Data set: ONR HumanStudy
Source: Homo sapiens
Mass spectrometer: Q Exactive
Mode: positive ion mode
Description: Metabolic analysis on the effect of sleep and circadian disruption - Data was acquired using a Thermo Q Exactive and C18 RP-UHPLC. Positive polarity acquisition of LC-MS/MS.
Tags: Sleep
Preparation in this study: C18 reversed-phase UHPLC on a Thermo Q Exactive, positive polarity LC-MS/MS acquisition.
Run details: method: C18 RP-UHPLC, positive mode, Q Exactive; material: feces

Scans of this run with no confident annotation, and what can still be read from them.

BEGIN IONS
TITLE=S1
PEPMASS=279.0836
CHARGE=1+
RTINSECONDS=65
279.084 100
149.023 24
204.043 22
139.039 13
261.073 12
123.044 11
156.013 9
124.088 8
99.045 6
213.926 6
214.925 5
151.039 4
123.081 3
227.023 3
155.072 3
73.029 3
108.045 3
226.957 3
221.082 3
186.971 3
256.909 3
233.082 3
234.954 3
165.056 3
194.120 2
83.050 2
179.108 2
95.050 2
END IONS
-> Likely metal adduct ion.

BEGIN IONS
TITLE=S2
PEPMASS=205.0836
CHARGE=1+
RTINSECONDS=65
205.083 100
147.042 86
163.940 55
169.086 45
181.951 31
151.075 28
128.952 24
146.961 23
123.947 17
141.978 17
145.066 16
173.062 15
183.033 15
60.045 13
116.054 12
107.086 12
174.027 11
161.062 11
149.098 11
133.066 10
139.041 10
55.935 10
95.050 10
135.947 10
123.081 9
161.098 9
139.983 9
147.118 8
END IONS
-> Tentative composition C10H14NaO3+.

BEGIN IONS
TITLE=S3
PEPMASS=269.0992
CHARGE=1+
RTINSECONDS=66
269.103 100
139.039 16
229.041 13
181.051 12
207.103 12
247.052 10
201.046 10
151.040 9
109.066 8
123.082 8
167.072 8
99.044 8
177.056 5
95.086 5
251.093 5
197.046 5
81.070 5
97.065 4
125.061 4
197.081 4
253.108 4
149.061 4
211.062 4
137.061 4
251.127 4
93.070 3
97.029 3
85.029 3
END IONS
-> Probably not a sample metabolite as such: calcium adduct ion, CaC11H21N2OS+.

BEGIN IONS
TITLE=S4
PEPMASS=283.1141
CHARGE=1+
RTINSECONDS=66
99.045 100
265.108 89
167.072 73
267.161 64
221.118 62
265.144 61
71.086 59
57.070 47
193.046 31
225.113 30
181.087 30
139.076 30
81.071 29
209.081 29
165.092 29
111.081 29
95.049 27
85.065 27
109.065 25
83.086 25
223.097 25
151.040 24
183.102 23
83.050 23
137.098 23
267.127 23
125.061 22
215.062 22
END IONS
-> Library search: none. No confident formula. Small ions: 125.061 C7H9O2+, 111.081 C7H11O+, 83.086 C6H11+, 81.071 C6H9+, 71.086 C5H11+, 57.070 C4H9+.

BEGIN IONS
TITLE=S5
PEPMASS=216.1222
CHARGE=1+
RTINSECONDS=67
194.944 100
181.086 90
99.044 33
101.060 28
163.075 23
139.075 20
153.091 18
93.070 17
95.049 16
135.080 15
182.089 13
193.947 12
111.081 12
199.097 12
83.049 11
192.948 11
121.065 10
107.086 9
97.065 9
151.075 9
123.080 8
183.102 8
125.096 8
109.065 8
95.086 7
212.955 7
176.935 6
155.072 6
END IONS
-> C10H18NO4+; most likely C10H14O4 as [M+NH4]+. No structure assigned.
Possible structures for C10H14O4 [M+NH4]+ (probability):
1-(2-methyl-5-oxooxolan-2-yl)pentane-1,4-dione, CC(=O)CCC(=O)C1(C)CCC(=O)O1, p=11%
CC1C2OC3(C)CC(=O)C1CC3(O)O2, p=5%
none of these, p=84%
Peak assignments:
199.097 C10H15O4+ (NH3 lost)
181.086 C10H13O3+ (H2O + NH3 lost)
163.075 C10H11O2+ (2 H2O + NH3 lost)
153.091 C9H13O2+ (CH5NO2 lost)
151.075 C9H11O2+ (CH7NO2 lost)
139.075 C8H11O2+ (C2H7NO2 lost)
121.065 C8H9O+ (C2H9NO3 lost)
111.081 C7H11O+
109.065 C7H9O+
107.086 C8H11+
101.060 C5H9O2+
99.044 C5H7O2+
97.065 C6H9O+
95.086 C7H11+
95.049 C6H7O+
93.070 C7H9+
83.049 C5H7O+

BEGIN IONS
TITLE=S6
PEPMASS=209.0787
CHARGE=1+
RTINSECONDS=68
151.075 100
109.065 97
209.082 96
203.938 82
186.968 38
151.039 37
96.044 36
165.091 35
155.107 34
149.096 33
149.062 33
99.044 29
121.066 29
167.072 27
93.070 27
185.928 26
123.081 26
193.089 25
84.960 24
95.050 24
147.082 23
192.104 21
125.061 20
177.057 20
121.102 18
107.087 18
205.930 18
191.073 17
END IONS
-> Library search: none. No confident formula. Small ions: 107.087 C8H11+, 95.050 C6H7O+, 93.070 C7H9+.

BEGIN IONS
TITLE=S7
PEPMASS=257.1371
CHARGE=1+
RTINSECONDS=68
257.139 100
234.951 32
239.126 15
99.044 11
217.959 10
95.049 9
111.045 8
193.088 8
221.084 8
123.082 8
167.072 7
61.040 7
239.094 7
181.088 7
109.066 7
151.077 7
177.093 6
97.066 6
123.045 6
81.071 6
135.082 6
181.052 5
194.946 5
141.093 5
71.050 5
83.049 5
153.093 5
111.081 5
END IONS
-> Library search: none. No confident formula. Mass differences fit H2O to 239.126. Small ions: 123.045 C7H7O2+, 111.081 C7H11O+, 81.071 C6H9+.

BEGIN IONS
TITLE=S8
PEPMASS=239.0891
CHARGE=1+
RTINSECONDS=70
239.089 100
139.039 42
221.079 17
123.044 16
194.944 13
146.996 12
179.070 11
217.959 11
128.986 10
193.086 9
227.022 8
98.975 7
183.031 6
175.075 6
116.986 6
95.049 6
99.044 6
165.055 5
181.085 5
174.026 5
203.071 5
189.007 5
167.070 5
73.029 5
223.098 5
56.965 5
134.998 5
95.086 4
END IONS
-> Tentative composition C10H16NaO5+.
Peak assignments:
239.089 C10H16NaO5+ precursor
221.079 C10H14NaO4+ (H2O lost)
181.085 C10H13O3+ (H3NaO2 lost)
179.070 C10H11O3+ (H5NaO2 lost)
167.070 C9H11O3+ (CH5NaO2 lost)
165.055 C9H9O3+ (CH7NaO2 lost)
139.039 C7H7O3+
123.044 C7H7O2+
99.044 C5H7O2+
95.086 C7H11+
95.049 C6H7O+
73.029 C3H5O2+

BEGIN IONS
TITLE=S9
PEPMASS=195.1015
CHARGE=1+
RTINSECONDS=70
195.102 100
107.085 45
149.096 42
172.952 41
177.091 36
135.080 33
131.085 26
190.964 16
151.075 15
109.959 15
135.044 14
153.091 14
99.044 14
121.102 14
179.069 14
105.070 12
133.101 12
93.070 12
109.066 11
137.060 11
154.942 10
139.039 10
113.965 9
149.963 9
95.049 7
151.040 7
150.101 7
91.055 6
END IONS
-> C11H15O3+; most likely C11H14O3 as [M+H]+. No structure assigned.
Peak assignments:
195.102 C11H15O3+ precursor
179.069 C10H11O3+ (CH4 lost)
177.091 C11H13O2+ (H2O lost)
153.091 C9H13O2+ (C2H2O lost)
151.075 C9H11O2+ (C2H4O lost)
151.040 C8H7O3+ (C3H8 lost)
139.039 C7H7O3+ (C4H8 lost)
137.060 C8H9O2+ (C3H6O lost)
135.044 C8H7O2+ (C3H8O lost)
133.101 C10H13+ (CH2O3 lost)
131.085 C10H11+ (CH2O2 + H2O lost)
109.066 C7H9O+ (C4H6O2 lost)
107.085 C8H11+ (C3H4O3 lost)
105.070 C8H9+ (C3H6O3 lost)
99.044 C5H7O2+ (C6H8O lost)
95.049 C6H7O+
93.070 C7H9+
91.055 C7H7+

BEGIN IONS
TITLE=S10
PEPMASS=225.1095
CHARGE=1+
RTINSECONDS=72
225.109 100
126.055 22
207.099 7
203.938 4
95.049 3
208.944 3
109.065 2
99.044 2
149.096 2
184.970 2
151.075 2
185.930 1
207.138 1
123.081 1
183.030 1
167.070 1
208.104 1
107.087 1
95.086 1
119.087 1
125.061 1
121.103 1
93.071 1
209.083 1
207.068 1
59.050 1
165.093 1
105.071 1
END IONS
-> Tentative composition C10H18NaO4+. This scan alone may not settle the call.

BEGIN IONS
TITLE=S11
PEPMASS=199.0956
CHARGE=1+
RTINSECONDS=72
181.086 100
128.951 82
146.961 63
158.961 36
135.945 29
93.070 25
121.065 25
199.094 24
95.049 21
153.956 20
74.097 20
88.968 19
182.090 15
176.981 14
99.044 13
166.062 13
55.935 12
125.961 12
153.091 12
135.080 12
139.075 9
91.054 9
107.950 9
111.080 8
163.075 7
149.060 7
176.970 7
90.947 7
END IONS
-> Composition C10H15O4+; not identified further. This scan alone may not settle the call. Much of the strong signal is not assigned to this ion.

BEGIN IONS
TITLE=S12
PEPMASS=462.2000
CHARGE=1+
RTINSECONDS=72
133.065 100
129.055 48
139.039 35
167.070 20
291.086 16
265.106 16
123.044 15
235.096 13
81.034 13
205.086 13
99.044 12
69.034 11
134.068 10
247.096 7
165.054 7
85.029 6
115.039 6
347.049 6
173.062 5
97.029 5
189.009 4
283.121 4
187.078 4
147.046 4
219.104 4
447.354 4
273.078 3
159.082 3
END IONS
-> C20H32NO11+; most likely C20H28O11 as [M+NH4]+. No structure assigned. This scan alone may not settle the call.
Peak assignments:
265.106 C14H17O5+
247.096 C14H15O4+
235.096 C13H15O4+
205.086 C12H13O3+
167.070 C9H11O3+
165.054 C9H9O3+
139.039 C7H7O3+
133.065 C9H9O+
129.055 C6H9O3+
123.044 C7H7O2+
115.039 C5H7O3+
99.044 C5H7O2+
97.029 C5H5O2+
85.029 C4H5O2+
81.034 C5H5O+
69.034 C4H5O+

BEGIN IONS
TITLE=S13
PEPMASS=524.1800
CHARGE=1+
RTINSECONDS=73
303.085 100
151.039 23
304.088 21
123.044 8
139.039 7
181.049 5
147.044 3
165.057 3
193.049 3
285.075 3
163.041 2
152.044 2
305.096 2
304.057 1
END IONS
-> C24H30NO12+; most likely C24H26O12 as [M+NH4]+. No structure assigned.
Peak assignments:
303.085 C16H15O6+
181.049 C9H9O4+
151.039 C8H7O3+
139.039 C7H7O3+
123.044 C7H7O2+

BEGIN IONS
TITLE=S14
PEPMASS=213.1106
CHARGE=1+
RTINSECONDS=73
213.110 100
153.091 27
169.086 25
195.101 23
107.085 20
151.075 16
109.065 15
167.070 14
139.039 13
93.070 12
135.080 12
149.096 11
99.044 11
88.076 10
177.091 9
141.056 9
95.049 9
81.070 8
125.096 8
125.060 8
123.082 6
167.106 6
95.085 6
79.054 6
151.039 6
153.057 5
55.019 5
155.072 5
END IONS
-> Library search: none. No confident formula. Mass differences fit H2O to 195.101, 2 H2O to 177.091, C2H6O to 167.070, C2H4O2 to 153.091. Small ions: 107.085 C8H11+, 95.085 C7H11+, 93.070 C7H9+, 88.076 C4H10NO+, 81.070 C6H9+, 79.054 C6H7+.

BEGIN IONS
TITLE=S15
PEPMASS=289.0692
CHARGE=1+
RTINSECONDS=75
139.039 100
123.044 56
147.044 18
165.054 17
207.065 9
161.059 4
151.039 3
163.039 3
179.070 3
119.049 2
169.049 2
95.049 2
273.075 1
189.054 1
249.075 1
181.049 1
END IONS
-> C15H13O6+; most likely C15H12O6 as [M+H]+. No structure assigned. Class: Flavonoids.
Possible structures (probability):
O=C1C=CC(C2Oc3cc(O)cc(O)c3CC2O)=CC1=O as [M+H]+, p=18%
Epigallocatechin, Oc1cc(O)c2c(c1)OC(c1cc(O)c(O)c(O)c1)C(O)C2 as [M+H-H2O]+, p=5%
Oc1ccc2c(c1)OC1c3c(O)cc(O)cc3OC2C1O as [M+H]+, p=3%
none of these, p=74%
Peak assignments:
207.065 C11H11O4+ (C4H2O2 lost)
165.054 C9H9O3+
161.059 C10H9O2+
147.044 C9H7O2+
139.039 C7H7O3+
123.044 C7H7O2+
